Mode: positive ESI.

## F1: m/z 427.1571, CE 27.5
LARGE (above 20% of base peak): [150.0772 [C6H8N5+]]
SMALL (below 20%): [70.0651,295.1143 [C11H15N6O4+]]
Annotation: Tentatively CC(O)C(NC(=O)N(C)c1ncnc2c1ncn2C1OC(CO)C(O)C1O)C(=O)O (C16H22N6O8, [M+H]+).
Ranked candidates for C16H22N6O8 [M+H]+: 68% CC(O)C(NC(=O)N(C)c1ncnc2c1ncn2C1OC(CO)C(O)C1O)C(=O)O; 4% CN(C(=O)NC1OCC(O)C1O)c1ncnc2c1ncn2C1OC(CO)C(O)C1O; 3% CC(O)C(NC(=O)N(C)c1ncnc2c1ncn2C1(CO)OCC(O)C1O)C(=O)O; 25% none of these

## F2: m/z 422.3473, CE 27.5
LARGE (above 20% of base peak): [57.0337 [C3H5O+],57.0701 [C4H9+],67.0542 [C5H7+],71.0855 [C5H11+],75.0439 [C3H7O2+],81.0696 [C6H9+],85.1010 [C6H13+],95.0854 [C7H11+],109.1008 [C8H13+],313.2726 [C19H37O3+],387.3089 [C22H43O5+]]
SMALL (below 20%): [55.0544 [C4H7+],69.0698 [C5H9+],83.0852 [C6H11+],89.0592,93.0701 [C7H9+],97.1009 [C7H13+],123.1166 [C9H15+],131.0699 [C6H11O3+],135.1170 [C10H15+],167.0696 [C9H11O3+],239.2368]
Annotation: Tentatively [3-(2,3-dihydroxypropoxy)-2-hydroxypropyl] hexadecanoate, CCCCCCCCCCCCCCCC(=O)OCC(O)COCC(O)CO or a related isomer (C22H44O6, [M+NH4]+). Class: Glycerolipids.
Ranked candidates for C22H44O6 [M+NH4]+: 42% [3-(2,3-dihydroxypropoxy)-2-hydroxypropyl] hexadecanoate, CCCCCCCCCCCCCCCC(=O)OCC(O)COCC(O)CO; 5% CC(C)CCCCCCCCCCCCC(=O)OCC(O)COCC(O)CO; 5% CCCCCCCCCCCCCCCC(=O)OC(CO)COCC(O)CO (in silico); 4% [2-(2,3-dihydroxypropoxy)-3-hydroxypropyl] hexadecanoate, CCCCCCCCCCCCCCCC(=O)OCC(CO)OCC(O)CO; 44% none of these

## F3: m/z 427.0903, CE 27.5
LARGE (above 20% of base peak): [125.0595 [C7H9O2+],153.0545 [C8H9O3+],154.0623 [C8H10O3+•],185.0806 [C9H13O4+]]
SMALL (below 20%): [55.0544,67.0542 [C5H7+],69.0334 [C4H5O+],70.0650,71.0490 [C4H7O+],79.0542,81.0697 [C6H9+],83.0491,85.0283 [C4H5O2+],85.0646 [C5H9O+],86.0963,91.0540,93.0697,95.0123,95.0853 [C7H11+],110.0362 [C6H6O2+•],111.0438 [C6H7O2+],116.9858,119.0852,127.0388,139.0388 [C7H7O3+],151.0386,170.0565,211.1689,229.1793,265.1433]
Annotation: Best ion formula, uncertain: C15H23O12S+.
Ranked candidates for C15H22O12S [M+H]+: 9% COc1cc(OC2OC(COS(=O)(=O)O)C(O)C(O)C2O)cc(OC)c1OC; 3% COc1cc(OC2OC(CO)C(OS(=O)(=O)O)C(O)C2O)cc(OC)c1OC (in silico); 88% none of these

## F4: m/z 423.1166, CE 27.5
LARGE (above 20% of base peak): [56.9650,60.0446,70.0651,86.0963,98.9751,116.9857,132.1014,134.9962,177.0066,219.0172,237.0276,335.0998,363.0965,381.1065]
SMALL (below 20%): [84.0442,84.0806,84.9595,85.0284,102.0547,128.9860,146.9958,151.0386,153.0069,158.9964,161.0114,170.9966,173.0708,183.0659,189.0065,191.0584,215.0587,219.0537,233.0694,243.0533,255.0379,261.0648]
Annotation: Precursor loses C2H2O to 381.1065, C6H12O6 to 243.0533. By mass alone: 132.1014 C6H14NO2+, 102.0547 C4H8NO2+, 86.0963 C5H12N+, 85.0284 C4H5O2+, 84.0806 C5H10N+, 84.0442 C4H6NO+, 70.0651 C4H8N+, 60.0446 C2H6NO+. Often a marker: 86.0963 (leucine or isoleucine immonium), 84.0442 (glutamate or glutamine fragment), 70.0651 (proline immonium); isomers are possible.

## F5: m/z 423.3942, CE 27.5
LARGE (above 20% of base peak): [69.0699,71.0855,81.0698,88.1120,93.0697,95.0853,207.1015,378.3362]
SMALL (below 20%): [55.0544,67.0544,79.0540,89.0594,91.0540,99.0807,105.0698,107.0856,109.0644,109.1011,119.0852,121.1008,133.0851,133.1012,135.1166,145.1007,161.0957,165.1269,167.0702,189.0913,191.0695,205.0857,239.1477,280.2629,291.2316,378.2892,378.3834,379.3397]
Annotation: Precursor loses C2H7N to 378.3362. Ranked ion formulas (unconfirmed): C26H51N2O2+ 0.69. Assuming C26H51N2O2+: peaks explained: 378.3362 C24H44NO2+, 280.2629 C18H34NO+, 165.1269 C11H17O+, 161.0957 C11H13O+, 145.1007 C11H13+, 133.1012 C10H13+, 121.1008 C9H13+, 119.0852 C9H11+, 109.1011 C8H13+, 107.0856 C8H11+, 105.0698 C8H9+, 99.0807 C6H11O+, 95.0853 C7H11+, 93.0697 C7H9+, 91.0540 C7H7+, 88.1120 C5H14N+, 81.0698 C6H9+, 79.0540 C6H7+, 71.0855 C5H11+, 69.0699 C5H9+, 67.0544 C5H7+, 55.0544 C4H7+.

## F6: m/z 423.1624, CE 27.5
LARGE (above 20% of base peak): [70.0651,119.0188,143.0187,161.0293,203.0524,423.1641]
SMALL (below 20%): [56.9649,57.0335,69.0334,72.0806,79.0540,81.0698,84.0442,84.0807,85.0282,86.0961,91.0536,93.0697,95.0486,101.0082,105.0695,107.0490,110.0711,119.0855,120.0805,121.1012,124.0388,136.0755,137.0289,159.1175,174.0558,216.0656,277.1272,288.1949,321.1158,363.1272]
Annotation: By mass alone: 136.0755 C8H10NO+, 120.0805 C8H10N+, 110.0711 C5H8N3+, 107.0490 C7H7O+, 105.0695 C8H9+, 93.0697 C7H9+, 91.0536 C7H7+, 86.0961 C5H12N+, 85.0282 C4H5O2+, 84.0807 C5H10N+, 84.0442 C4H6NO+, 81.0698 C6H9+, 79.0540 C6H7+, 72.0806 C4H10N+, 70.0651 C4H8N+, 69.0334 C4H5O+. Often a marker: 86.0961 (leucine or isoleucine immonium), 70.0651 (proline immonium); isomers are possible.

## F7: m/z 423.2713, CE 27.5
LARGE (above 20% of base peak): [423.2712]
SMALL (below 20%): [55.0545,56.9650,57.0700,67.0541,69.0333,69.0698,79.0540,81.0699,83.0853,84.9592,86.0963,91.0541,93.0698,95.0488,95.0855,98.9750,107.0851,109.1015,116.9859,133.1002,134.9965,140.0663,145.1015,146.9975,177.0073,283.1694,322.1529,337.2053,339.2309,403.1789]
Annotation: By mass alone: 145.1015 C11H13+, 109.1015 C8H13+, 107.0851 C8H11+, 95.0855 C7H11+, 95.0488 C6H7O+, 93.0698 C7H9+, 91.0541 C7H7+, 86.0963 C5H12N+, 83.0853 C6H11+, 81.0699 C6H9+, 79.0540 C6H7+, 69.0698 C5H9+, 69.0333 C4H5O+, 67.0541 C5H7+, 57.0700 C4H9+, 55.0545 C4H7+. Often a marker: 91.0541 (benzyl or tropylium), 86.0963 (leucine or isoleucine immonium); isomers are possible.

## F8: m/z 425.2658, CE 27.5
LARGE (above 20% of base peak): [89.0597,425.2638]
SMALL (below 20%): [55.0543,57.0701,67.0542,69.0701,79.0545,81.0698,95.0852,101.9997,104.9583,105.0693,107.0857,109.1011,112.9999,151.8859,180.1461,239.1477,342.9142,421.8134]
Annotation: Ranked ion formulas (unconfirmed): C20H42O7P+ 0.63; C25H38NaO4+ 0.12. Top candidate: [M+H]+ of C20H41O7P. Assuming C20H42O7P+: assigned ions: 112.9999 CH6O4P+, 109.1011 C8H13+, 107.0857 C8H11+, 105.0693 C8H9+, 95.0852 C7H11+, 89.0597 C4H9O2+, 81.0698 C6H9+, 79.0545 C6H7+, 69.0701 C5H9+, 67.0542 C5H7+, 57.0701 C4H9+, 55.0543 C4H7+.

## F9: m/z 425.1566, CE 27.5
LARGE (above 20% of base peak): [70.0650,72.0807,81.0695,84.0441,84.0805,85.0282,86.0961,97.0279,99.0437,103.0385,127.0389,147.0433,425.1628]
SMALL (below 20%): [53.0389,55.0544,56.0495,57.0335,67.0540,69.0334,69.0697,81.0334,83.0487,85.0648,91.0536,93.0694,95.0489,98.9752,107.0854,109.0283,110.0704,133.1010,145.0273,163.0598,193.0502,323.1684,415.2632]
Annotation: By mass alone: 163.0598 C6H11O5+, 133.1010 C10H13+, 127.0389 C6H7O3+, 109.0283 C6H5O2+, 107.0854 C8H11+, 103.0385 C4H7O3+, 99.0437 C5H7O2+, 97.0279 C5H5O2+, 95.0489 C6H7O+, 93.0694 C7H9+, 91.0536 C7H7+, 86.0961 C5H12N+, 85.0648 C5H9O+, 85.0282 C4H5O2+, 84.0805 C5H10N+, 84.0441 C4H6NO+, 83.0487 C5H7O+, 81.0695 C6H9+, 81.0334 C5H5O+, 72.0807 C4H10N+, 70.0650 C4H8N+, 69.0697 C5H9+, 69.0334 C4H5O+, 67.0540 C5H7+, 57.0335 C3H5O+, 56.0495 C3H6N+, 55.0544 C4H7+, 53.0389 C4H5+. Often a marker: 86.0961 (leucine or isoleucine immonium), 84.0805 (lysine or pipecolate immonium), 84.0441 (glutamate or glutamine fragment); isomers are possible. Ranked ion formulas (unconfirmed): C19H25N2O9+ 0.09.

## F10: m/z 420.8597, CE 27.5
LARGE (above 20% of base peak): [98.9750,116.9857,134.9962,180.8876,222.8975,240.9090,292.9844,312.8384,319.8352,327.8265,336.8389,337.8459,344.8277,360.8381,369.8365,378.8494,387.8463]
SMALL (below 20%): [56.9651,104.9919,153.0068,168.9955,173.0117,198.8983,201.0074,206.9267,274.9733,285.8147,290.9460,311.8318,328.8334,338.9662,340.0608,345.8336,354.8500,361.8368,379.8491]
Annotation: Likely inorganic or metal-containing ion.

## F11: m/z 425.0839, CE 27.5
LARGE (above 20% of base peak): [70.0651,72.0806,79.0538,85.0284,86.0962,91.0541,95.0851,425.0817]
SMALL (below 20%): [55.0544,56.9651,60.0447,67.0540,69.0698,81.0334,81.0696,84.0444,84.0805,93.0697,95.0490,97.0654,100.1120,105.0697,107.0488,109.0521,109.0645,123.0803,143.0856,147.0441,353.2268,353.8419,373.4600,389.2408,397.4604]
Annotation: By mass alone: 143.0856 C11H11+, 123.0803 C8H11O+, 109.0645 C7H9O+, 107.0488 C7H7O+, 105.0697 C8H9+, 100.1120 C6H14N+, 95.0851 C7H11+, 95.0490 C6H7O+, 93.0697 C7H9+, 91.0541 C7H7+, 86.0962 C5H12N+, 85.0284 C4H5O2+, 84.0805 C5H10N+, 84.0444 C4H6NO+, 81.0696 C6H9+, 81.0334 C5H5O+, 79.0538 C6H7+, 72.0806 C4H10N+, 70.0651 C4H8N+, 69.0698 C5H9+, 67.0540 C5H7+, 60.0447 C2H6NO+, 55.0544 C4H7+. Often a marker: 91.0541 (benzyl or tropylium), 86.0962 (leucine or isoleucine immonium), 84.0805 (lysine or pipecolate immonium); isomers are possible.

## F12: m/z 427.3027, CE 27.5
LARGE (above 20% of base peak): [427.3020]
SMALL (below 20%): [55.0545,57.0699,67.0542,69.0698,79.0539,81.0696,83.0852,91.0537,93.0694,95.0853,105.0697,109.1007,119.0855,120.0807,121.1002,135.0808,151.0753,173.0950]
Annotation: By mass alone: 151.0753 C9H11O2+, 135.0808 C9H11O+, 120.0807 C8H10N+, 119.0855 C9H11+, 109.1007 C8H13+, 105.0697 C8H9+, 95.0853 C7H11+, 93.0694 C7H9+, 91.0537 C7H7+, 83.0852 C6H11+, 81.0696 C6H9+, 79.0539 C6H7+, 69.0698 C5H9+, 67.0542 C5H7+, 57.0699 C4H9+, 55.0545 C4H7+. Often a marker: 120.0807 (phenylalanine immonium), 91.0537 (benzyl or tropylium); isomers are possible. Ranked ion formulas (unconfirmed): C22H44NaO6+ 0.23.

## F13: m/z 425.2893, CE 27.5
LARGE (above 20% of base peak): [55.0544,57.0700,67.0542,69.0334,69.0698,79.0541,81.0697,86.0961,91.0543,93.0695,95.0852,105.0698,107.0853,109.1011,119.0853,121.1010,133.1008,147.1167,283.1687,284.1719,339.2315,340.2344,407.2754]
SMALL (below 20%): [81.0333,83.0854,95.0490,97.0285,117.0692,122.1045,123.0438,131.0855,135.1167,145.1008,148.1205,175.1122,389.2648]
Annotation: By mass alone: 147.1167 C11H15+, 145.1008 C11H13+, 135.1167 C10H15+, 133.1008 C10H13+, 131.0855 C10H11+, 123.0438 C7H7O2+, 121.1010 C9H13+, 119.0853 C9H11+, 117.0692 C9H9+, 109.1011 C8H13+, 107.0853 C8H11+, 105.0698 C8H9+, 97.0285 C5H5O2+, 95.0852 C7H11+, 95.0490 C6H7O+, 93.0695 C7H9+, 91.0543 C7H7+, 86.0961 C5H12N+, 83.0854 C6H11+, 81.0697 C6H9+, 81.0333 C5H5O+, 79.0541 C6H7+, 69.0698 C5H9+, 69.0334 C4H5O+, 67.0542 C5H7+, 57.0700 C4H9+, 55.0544 C4H7+. Often a marker: 91.0543 (benzyl or tropylium), 86.0961 (leucine or isoleucine immonium); isomers are possible.

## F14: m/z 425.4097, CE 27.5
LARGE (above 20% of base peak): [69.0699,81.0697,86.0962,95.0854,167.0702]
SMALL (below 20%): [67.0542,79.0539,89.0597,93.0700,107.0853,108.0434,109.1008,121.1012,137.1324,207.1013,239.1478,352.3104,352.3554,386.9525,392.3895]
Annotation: Ranked ion formulas (unconfirmed): C26H53N2O2+ 0.66. Top candidate: [M+H]+ of C26H52N2O2. Assuming C26H53N2O2+: fragments: 137.1324 C10H17+, 121.1012 C9H13+, 109.1008 C8H13+, 108.0434 C6H6NO+, 107.0853 C8H11+, 95.0854 C7H11+, 93.0700 C7H9+, 86.0962 C5H12N+, 81.0697 C6H9+, 79.0539 C6H7+, 69.0699 C5H9+, 67.0542 C5H7+.

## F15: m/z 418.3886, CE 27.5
LARGE (above 20% of base peak): [70.0651 [C4H8N+],356.3513 [C22H46NO2+],418.3882 [C24H52NO4+ precursor]]
SMALL (below 20%): [55.0544,56.8974,57.0700 [C4H9+],57.9344,58.0653 [C3H8N+],67.0541 [C5H7+],69.0699 [C5H9+],71.0855 [C5H11+],86.0962 [C5H12N+],88.0754 [C4H10NO+],100.1332,102.0911 [C5H12NO+],109.1011,132.1020 [C6H14NO2+],146.1176 [C7H16NO2+],201.8301,286.7672,312.3255 [C20H42NO+],357.3573]
Annotation: Likely CCCCCCCCCCCCCCCCN(CCOCCO)CCOCCO or a close isomer (C24H51NO4, [M+H]+).
Ranked candidates for C24H51NO4 [M+H]+: 74% CCCCCCCCCCCCCCCCN(CCOCCO)CCOCCO; 26% none of these

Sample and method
Source given for the study: Triticum aestivum
Mass spectrometer: Q Exactive
Project: Reference metabolome of Triticum aestivum, several tissues, redundant spectra removed
